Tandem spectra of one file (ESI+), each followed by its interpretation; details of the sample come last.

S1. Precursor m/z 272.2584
254.2474(1000) = C16H32NO+ (H2O lost)
100.0758(155) = C5H10NO+
256.2605(138)
255.2498(104)
272.2595(103) = precursor
230.2464(64)
86.0590(64)
117.0688(49)
Annotation: Composition C16H34NO2+; not identified further. This scan alone may not settle the call. (p = 0.96). Retention time: 361 s.

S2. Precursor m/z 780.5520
184.0730(1000)
780.5539(396) = precursor
146.9821(355)
597.4854(256)
721.4815(185)
722.4801(140)
598.4904(122)
575.5002(108) = C35H68NaO4+
185.0751(63)
577.5111(39)
Annotation: Tentative composition C42H80NNaO8P+. (p = 0.62). Retention time: 422 s.

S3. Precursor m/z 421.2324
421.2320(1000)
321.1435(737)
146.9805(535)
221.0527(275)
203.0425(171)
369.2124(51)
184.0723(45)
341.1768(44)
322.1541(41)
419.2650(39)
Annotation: Composition C18H39NaO7P+; not identified further. This scan alone may not settle the call. Retention time: 447 s.

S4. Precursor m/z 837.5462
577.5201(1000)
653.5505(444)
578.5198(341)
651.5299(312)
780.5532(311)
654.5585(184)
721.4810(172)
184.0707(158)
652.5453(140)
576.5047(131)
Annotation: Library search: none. No confident formula. Retention time: 460 s.

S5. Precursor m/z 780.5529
184.0730(1000)
146.9808(269)
780.5512(233) = precursor
597.4864(196)
721.4786(152) = C39H71NaO8P+ (C3H9N lost)
722.4792(78)
598.4876(77)
575.5033(77)
86.0961(56) = C5H12N+
185.0759(39)
Annotation: Tentative composition C42H80NNaO8P+. (p = 0.62). Retention time: 481 s.

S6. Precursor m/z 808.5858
184.0730(1000)
806.5682(185)
146.9812(156)
623.5000(146) = C34H72O7P+
207.9981(145)
808.5832(105) = precursor
747.4952(101)
627.5361(78) = C41H71O4+
748.5001(59)
624.5043(55)
Annotation: Probably PC 38:5, C46H82NO8P, as [M+H]+. This scan alone may not settle the call. (p = 0.86). Retention time: 514 s.

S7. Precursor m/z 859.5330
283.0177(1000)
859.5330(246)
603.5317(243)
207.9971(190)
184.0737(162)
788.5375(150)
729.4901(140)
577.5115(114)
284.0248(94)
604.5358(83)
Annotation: Composition C43H81NaO13P+; not identified further. This scan alone may not settle the call. Retention time: 524 s.

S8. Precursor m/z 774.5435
184.0726(1000)
146.9809(881)
387.2897(730) = C25H39O3+
597.4881(583)
774.5427(375) = precursor
731.4962(371)
721.4762(308)
392.2912(188) = C20H43NO4P+
575.5067(162) = C40H65NO+•
361.2742(161) = C23H37O3+
Annotation: Tentative composition C45H77NO7P+. (p = 0.74). Retention time: 531 s.

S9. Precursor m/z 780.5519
184.0729(1000)
146.9813(179)
780.5509(127) = precursor
597.4861(114)
721.4777(85) = C39H71NaO8P+ (C3H9N lost)
387.2901(58) = C25H39O3+
575.5037(48)
598.4883(45)
722.4827(44)
185.0753(35)
Annotation: Tentative composition C42H80NNaO8P+. (p = 0.62). Retention time: 546 s.

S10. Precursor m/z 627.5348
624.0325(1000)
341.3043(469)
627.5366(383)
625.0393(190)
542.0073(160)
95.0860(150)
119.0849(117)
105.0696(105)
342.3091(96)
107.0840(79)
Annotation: Tentative composition C41H71O4+. The call may need more than this one scan. Much of the strong signal is not assigned to this ion. Retention time: 552 s.

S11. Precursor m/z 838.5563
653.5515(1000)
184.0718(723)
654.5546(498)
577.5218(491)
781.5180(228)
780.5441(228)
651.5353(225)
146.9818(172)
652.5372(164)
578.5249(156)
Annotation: Likely formula C46H80NO10P ([M+H]+, ion C46H81NO10P+). Retention time: 555 s.

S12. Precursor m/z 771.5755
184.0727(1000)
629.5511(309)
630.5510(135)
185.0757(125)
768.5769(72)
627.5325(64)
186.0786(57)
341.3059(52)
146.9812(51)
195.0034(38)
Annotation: Tentative composition C43H81NO8P+. The selected precursor is its M+1 isotope peak. (p = 0.84). Retention time: 563 s.

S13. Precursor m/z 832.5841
184.0730(1000)
146.9823(179)
832.5886(160) = precursor
649.5175(142)
651.5301(91)
745.4756(82) = C41H71NaO8P+ (C5H13N lost)
653.5524(69) = C43H73O4+
773.5107(68) = C43H75NaO8P+ (C3H9N lost)
647.5032(65)
577.5152(61) = C35H70NaO4+
Annotation: Tentative composition C46H84NNaO8P+. Class: Glycerophospholipids. (p = 0.61). Retention time: 570 s.

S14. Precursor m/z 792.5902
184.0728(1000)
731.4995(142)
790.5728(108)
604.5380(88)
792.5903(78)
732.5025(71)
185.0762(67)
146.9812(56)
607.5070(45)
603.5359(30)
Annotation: Likely formula C46H82NO7P ([M+H]+, ion C46H83NO7P+). (p = 0.81). Retention time: 575 s.

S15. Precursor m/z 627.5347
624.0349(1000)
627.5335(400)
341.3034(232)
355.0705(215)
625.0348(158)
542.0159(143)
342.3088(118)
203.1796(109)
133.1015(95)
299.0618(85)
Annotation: Tentative composition C41H71O4+. Much of the strong signal is not assigned to this ion. Retention time: 581 s.

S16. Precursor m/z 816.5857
184.0729(1000)
755.5000(321)
146.9811(260)
814.5717(240)
757.5130(229) = C43H75NaO7P+ (C3H9N lost)
816.5861(181) = precursor
756.5033(118)
758.5192(107)
631.5068(101)
633.5214(62)
Annotation: Tentative composition C46H84NNaO7P+. This scan alone may not settle the call. (p = 0.79). Retention time: 584 s.

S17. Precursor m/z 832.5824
184.0727(1000)
146.9816(179)
832.5848(174) = precursor
649.5179(154)
773.5098(109) = C43H75NaO8P+ (C3H9N lost)
650.5215(85)
774.5145(73)
627.5352(44)
185.0764(40)
86.0966(26)
Annotation: Tentative composition C46H84NNaO8P+. (p = 0.61). Retention time: 595 s.

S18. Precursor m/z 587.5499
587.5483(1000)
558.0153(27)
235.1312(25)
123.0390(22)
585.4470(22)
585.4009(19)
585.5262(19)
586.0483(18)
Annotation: Composition C36H72N2NaO2+; not identified further. This ion alone may not settle the call. Retention time: 598 s.

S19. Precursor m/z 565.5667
282.2798(1000) = C18H36NO+
310.3111(785) = C20H40NO+
327.3368(242) = C20H43N2O+
299.3059(199) = C18H39N2O+
283.2827(177)
281.2946(134) = C18H37N2+
311.3131(134)
309.3248(123)
565.5683(54) = precursor
563.3148(41)
Annotation: [M+H]+ of C36H72N2O2; a weak lead is N-[2-(hexadecanoylamino)ethyl]octadecanamide, CCCCCCCCCCCCCCCCCC(=O)NCCNC(=O)CCCCCCCCCCCCCCC or something close to it. Class: Fatty Acyls. (p = 0.52). Retention time: 604 s.
Structure candidates for C36H72N2O2 [M+H]+, most likely first: N-[2-(hexadecanoylamino)ethyl]octadecanamide, CCCCCCCCCCCCCCCCCC(=O)NCCNC(=O)CCCCCCCCCCCCCCC, p=0.49; something else, p=0.51

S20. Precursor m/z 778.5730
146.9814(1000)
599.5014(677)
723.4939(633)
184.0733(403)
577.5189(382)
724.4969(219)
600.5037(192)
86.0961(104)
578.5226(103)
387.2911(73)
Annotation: Tentative composition C45H81NO7P+. This scan alone may not settle the call. Retention time: 616 s.

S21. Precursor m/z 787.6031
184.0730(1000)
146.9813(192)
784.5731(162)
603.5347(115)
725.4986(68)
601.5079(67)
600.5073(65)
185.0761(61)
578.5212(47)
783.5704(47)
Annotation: Composition C44H85NO8P+; not identified further. The selected precursor is its M+1 isotope peak. (p = 0.94). Retention time: 630 s.

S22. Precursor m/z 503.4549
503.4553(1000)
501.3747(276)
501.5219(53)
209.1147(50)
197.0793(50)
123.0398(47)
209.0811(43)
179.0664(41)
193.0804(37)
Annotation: Composition C30H60N2NaO2+; not identified further. This ion alone may not settle the call. Retention time: 643 s.

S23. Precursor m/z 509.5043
282.2782(1000) = C18H36NO+
254.2477(987) = C16H32NO+
310.3099(328) = C20H40NO+
226.2146(252)
283.2802(250)
255.2503(226)
507.3247(204)
299.3055(188) = C18H39N2O+
271.2759(173)
253.2621(169)
Annotation: Tentative composition C32H65N2O2+. This scan alone may not settle the call. (p = 0.72). Retention time: 683 s.

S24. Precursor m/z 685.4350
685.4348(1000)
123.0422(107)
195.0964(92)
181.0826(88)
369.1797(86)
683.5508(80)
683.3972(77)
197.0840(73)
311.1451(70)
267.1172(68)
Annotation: Tentative composition C42H63NaO4P+. This ion alone may not settle the call. Retention time: 706 s.

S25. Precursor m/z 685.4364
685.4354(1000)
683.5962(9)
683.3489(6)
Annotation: Composition C42H63NaO4P+; not identified further. This ion alone may not settle the call. Retention time: 722 s.

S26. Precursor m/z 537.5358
282.2797(1000) = C18H36NO+
299.3057(219) = C18H39N2O+
283.2832(212)
281.2960(163) = C18H37N2+
300.3103(40)
537.5341(30) = precursor
284.2839(23)
Annotation: [M+H]+ of C34H68N2O2; a weak lead is N-[2-(hexadecanoylamino)ethyl]hexadecanamide, CCCCCCCCCCCCCCCC(=O)NCCNC(=O)CCCCCCCCCCCCCCC or something close to it. (p = 0.68). Retention time: 735 s.
Structure candidates for C34H68N2O2 [M+H]+, most likely first: N-[2-(hexadecanoylamino)ethyl]hexadecanamide, CCCCCCCCCCCCCCCC(=O)NCCNC(=O)CCCCCCCCCCCCCCC, p=0.68; something else, p=0.32

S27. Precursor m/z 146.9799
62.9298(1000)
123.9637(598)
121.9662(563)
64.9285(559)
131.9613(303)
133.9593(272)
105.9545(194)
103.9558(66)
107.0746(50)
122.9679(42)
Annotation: Likely inorganic or metal-containing ion. (p = 0.80). Retention time: 753 s.

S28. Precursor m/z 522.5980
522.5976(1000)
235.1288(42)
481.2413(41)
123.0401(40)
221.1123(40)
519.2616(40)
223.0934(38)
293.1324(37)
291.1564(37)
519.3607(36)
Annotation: Tentative composition C36H76N+. Retention time: 768 s.

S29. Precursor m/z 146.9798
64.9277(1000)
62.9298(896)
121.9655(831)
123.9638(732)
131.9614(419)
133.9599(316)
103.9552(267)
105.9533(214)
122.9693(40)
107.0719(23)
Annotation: Likely inorganic or metal-containing ion. (p = 0.80). Retention time: 790 s.

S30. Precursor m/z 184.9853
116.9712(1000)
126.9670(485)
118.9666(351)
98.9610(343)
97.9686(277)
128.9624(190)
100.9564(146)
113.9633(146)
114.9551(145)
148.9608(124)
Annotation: Likely inorganic or metal-containing ion. (p = 0.80). Retention time: 796 s.

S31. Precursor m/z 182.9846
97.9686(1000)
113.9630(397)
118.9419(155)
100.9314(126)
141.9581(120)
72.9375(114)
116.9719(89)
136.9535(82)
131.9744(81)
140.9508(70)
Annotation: Likely inorganic or metal-containing ion. (p = 0.80). Retention time: 807 s.

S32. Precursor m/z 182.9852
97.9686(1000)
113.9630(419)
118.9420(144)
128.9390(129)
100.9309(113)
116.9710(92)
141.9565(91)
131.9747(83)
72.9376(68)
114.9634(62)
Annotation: Likely inorganic or metal-containing ion. (p = 0.80). Retention time: 839 s.

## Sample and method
MS platform: maXis
This injection: blank injection
Extract: ethanol
Method: C18 RP-UPLC, Bruker maXis Impact QTOF
Material: food
Project: ONR - Human Diet - QTOF
